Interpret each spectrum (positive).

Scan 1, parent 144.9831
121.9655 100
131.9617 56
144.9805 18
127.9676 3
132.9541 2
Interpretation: Likely inorganic or metal-containing ion. (p = 0.80). RT 10.1 min.

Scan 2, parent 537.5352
282.2793 100 C18H36NO+
537.5363 51 precursor
281.2961 24 C18H37N2+
283.2831 21
299.3050 19 C18H39N2O+
284.2859 3
300.3060 3
254.2429 2
Interpretation: Tentatively N-[2-(hexadecanoylamino)ethyl]hexadecanamide, CCCCCCCCCCCCCCCC(=O)NCCNC(=O)CCCCCCCCCCCCCCC or a related isomer (C34H68N2O2, [M+H]+). Likely class: Fatty Acyls. (p = 0.68). RT 10.4 min.
Structure candidates for C34H68N2O2 [M+H]+, most likely first: N-[2-(hexadecanoylamino)ethyl]hexadecanamide, CCCCCCCCCCCCCCCC(=O)NCCNC(=O)CCCCCCCCCCCCCCC 0.68; something else 0.32

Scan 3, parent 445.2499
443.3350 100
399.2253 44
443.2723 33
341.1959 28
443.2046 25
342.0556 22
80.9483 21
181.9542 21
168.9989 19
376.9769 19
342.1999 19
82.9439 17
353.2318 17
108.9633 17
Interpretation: Best ion formula, uncertain: C28H33N2O3+. A better scan would help confirm this. RT 10.2 min.

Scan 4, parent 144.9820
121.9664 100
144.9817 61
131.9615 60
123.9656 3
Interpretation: Likely inorganic or metal-containing ion. (p = 0.80). RT 10.4 min.

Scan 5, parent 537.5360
282.2802 100 C18H36NO+
537.5350 78 precursor
299.3055 28 C18H39N2O+
281.2959 21 C18H37N2+
283.2829 19
300.3081 3
310.3145 2
Interpretation: Tentatively N-[2-(hexadecanoylamino)ethyl]hexadecanamide, CCCCCCCCCCCCCCCC(=O)NCCNC(=O)CCCCCCCCCCCCCCC or a related isomer (C34H68N2O2, [M+H]+). Likely class: Fatty Acyls. (p = 0.68). RT 10.4 min.
Structure candidates for C34H68N2O2 [M+H]+, most likely first: N-[2-(hexadecanoylamino)ethyl]hexadecanamide, CCCCCCCCCCCCCCCC(=O)NCCNC(=O)CCCCCCCCCCCCCCC 0.68; something else 0.32

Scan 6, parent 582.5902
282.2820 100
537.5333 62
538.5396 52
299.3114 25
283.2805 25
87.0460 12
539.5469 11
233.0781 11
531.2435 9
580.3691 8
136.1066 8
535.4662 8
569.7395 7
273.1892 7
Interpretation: Best ion formula, uncertain: C36H76N3O2+. A better scan would help confirm this. RT 10.4 min.

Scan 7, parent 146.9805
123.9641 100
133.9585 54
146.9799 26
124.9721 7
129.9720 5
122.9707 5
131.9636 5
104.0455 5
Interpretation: Likely inorganic or metal-containing ion. (p = 0.80). RT 10.0 min.

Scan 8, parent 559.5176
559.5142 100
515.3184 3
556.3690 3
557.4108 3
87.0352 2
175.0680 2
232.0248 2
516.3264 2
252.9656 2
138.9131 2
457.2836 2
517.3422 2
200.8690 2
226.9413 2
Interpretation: The ion is C34H68N2NaO2+. This ion alone may not settle the call. RT 10.4 min.

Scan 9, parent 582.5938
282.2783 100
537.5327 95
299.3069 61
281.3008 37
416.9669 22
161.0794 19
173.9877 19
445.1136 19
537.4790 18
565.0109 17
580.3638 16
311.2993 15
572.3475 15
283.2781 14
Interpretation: Best ion formula, uncertain: C36H76N3O2+. A better scan would help confirm this. RT 10.4 min.

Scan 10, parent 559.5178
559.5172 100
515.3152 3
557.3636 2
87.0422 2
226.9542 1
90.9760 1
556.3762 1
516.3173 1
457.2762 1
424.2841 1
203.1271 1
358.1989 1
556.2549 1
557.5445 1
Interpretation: Best ion formula, uncertain: C34H68N2NaO2+. This ion alone may not settle the call. RT 10.4 min.

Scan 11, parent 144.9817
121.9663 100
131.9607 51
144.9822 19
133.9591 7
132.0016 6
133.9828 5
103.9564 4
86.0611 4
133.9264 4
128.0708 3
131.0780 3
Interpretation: Likely inorganic or metal-containing ion. (p = 0.80). RT 9.8 min.

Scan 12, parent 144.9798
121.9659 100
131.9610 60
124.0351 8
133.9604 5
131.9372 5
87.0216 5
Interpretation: Likely inorganic or metal-containing ion. A better scan would help confirm this. (p = 0.59). RT 9.7 min.

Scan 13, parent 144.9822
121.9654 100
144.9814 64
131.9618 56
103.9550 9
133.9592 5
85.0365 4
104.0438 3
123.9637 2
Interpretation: Likely inorganic or metal-containing ion. (p = 0.80). RT 9.8 min.

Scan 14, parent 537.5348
282.2795 100 C18H36NO+
537.5339 47 precursor
299.3026 21
281.2936 18 C18H37N2+
283.2817 17
489.8011 4
254.2459 4
471.7953 3
300.3148 3
496.9893 3
284.2926 2
329.0928 2
495.0233 2
421.0901 2
Interpretation: C34H69N2O2+; most likely C34H68N2O2 as [M+H]+. No structure assigned. A better scan would help confirm this. (p = 0.93). RT 10.4 min.
Structure candidates for C34H68N2O2 [M+H]+, most likely first: N-[2-(hexadecanoylamino)ethyl]hexadecanamide, CCCCCCCCCCCCCCCC(=O)NCCNC(=O)CCCCCCCCCCCCCCC 0.45; something else 0.55

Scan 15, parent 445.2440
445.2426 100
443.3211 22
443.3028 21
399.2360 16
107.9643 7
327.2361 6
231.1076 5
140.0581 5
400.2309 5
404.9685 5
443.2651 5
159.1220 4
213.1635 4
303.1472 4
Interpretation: Precursor loses CH2O2 to 399.2360. RT 9.9 min.

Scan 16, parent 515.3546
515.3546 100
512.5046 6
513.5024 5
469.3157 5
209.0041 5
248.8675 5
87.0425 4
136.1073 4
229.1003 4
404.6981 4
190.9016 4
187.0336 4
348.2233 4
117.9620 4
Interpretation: Best ion formula, uncertain: C28H51O8+. A better scan would help confirm this. RT 10.0 min.

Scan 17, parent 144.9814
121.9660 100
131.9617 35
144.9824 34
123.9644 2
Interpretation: Likely inorganic or metal-containing ion. (p = 0.80). RT 10.4 min.

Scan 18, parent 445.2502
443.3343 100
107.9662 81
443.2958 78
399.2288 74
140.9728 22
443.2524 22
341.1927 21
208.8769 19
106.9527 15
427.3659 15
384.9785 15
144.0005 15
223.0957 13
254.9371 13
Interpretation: Best ion formula, uncertain: C28H33N2O3+. A better scan would help confirm this. RT 10.2 min.

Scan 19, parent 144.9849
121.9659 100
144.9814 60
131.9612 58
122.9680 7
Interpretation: Likely inorganic or metal-containing ion. A better scan would help confirm this. (p = 0.57). RT 10.3 min.

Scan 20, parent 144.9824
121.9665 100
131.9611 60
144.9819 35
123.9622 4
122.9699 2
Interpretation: Likely inorganic or metal-containing ion. (p = 0.80). RT 10.4 min.

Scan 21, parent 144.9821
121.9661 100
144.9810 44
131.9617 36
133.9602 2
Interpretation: Likely inorganic or metal-containing ion. (p = 0.80). RT 10.2 min.

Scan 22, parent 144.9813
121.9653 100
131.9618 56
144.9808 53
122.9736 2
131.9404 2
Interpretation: Likely inorganic or metal-containing ion. (p = 0.80). RT 10.3 min.

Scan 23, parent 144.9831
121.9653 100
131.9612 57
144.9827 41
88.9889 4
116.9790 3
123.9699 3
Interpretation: Likely inorganic or metal-containing ion. (p = 0.80). RT 10.2 min.

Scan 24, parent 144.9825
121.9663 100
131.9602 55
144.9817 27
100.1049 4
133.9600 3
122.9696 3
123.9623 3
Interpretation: Likely inorganic or metal-containing ion. (p = 0.80). RT 9.9 min.

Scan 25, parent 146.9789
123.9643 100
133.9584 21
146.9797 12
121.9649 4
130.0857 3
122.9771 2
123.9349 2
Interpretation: Likely inorganic or metal-containing ion. (p = 0.80). RT 9.9 min.

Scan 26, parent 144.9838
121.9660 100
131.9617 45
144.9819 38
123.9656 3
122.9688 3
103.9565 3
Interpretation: Best ion formula, uncertain: C5H2N2NaS+. A better scan would help confirm this. Some main peaks are unassigned, so the spectrum may be mixed. RT 10.4 min.

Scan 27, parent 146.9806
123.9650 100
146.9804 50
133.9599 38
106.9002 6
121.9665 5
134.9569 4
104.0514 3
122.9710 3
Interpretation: Likely inorganic or metal-containing ion. (p = 0.80). RT 10.1 min.

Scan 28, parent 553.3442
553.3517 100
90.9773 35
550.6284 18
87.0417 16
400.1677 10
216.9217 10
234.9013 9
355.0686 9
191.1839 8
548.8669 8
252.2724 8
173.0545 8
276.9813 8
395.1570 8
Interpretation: Fragments with one fitting formula: 173.0545 C6H9N2O4+. RT 10.1 min.

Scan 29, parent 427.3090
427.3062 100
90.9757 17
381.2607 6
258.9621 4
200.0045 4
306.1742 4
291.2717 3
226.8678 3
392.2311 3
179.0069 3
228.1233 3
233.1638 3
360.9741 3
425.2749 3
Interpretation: Best ion formula, uncertain: C25H39N4O2+. A better scan would help confirm this. RT 9.8 min.

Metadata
Mass spectrometer: maXis
Study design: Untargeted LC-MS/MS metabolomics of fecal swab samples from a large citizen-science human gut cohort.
Run type: blank
Dataset: AmericanGut3K dataset
MassIVE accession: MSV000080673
